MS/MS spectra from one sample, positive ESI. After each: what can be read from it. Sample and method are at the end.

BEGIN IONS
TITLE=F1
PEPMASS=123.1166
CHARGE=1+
95.050 100
81.071 95 C6H9+
67.055 34 C5H7+
79.055 25 C6H7+
123.117 18 C9H15+ (precursor)
95.086 11 C7H11+
53.039 8 C4H5+
80.050 6
55.055 6 C4H7+
105.045 5
96.045 3
81.034 3
55.019 3
69.070 3
57.071 2
END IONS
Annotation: The ion is C9H15+. Estimated probability 0.98. It comes off at 0.0 min.

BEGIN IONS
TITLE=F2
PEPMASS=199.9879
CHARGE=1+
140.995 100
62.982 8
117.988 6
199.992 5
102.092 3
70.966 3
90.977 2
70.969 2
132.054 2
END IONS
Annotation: Likely inorganic or metal-containing ion. This scan alone may not settle the call. Estimated probability 0.78. It comes off at 0.2 min.

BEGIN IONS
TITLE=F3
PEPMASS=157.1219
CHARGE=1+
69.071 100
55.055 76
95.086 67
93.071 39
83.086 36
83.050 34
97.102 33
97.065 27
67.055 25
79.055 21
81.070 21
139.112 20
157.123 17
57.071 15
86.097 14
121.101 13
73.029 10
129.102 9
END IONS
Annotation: Precursor loses H2O to 139.112, 2 H2O to 121.101, C2H4O2 to 97.102. Low-mass fragments fit 97.102 C7H13+, 97.065 C6H9O+, 95.086 C7H11+, 86.097 C5H12N+, 83.086 C6H11+, 83.050 C5H7O+, 81.070 C6H9+, 73.029 C3H5O2+, 69.071 C5H9+, 67.055 C5H7+, 57.071 C4H9+, 55.055 C4H7+. No confident formula. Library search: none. It comes off at 0.0 min.

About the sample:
Source: Mus musculus
Acquired on: Q Exactive Plus
Study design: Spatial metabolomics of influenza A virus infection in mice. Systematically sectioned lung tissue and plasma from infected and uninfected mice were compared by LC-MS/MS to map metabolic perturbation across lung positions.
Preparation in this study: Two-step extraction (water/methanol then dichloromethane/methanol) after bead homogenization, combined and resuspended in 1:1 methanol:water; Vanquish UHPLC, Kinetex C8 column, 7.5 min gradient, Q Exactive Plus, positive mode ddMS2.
Sample metadata: health: healthy; method: C8 reverse phase, positive polarity, ddMS2, Q Exactive Plus; latitude and longitude as deposited: 35.19 N, 97.44 W; extract: methanol-water then dichloromethane-methanol; material: plasma; treatment: uninfected control
Data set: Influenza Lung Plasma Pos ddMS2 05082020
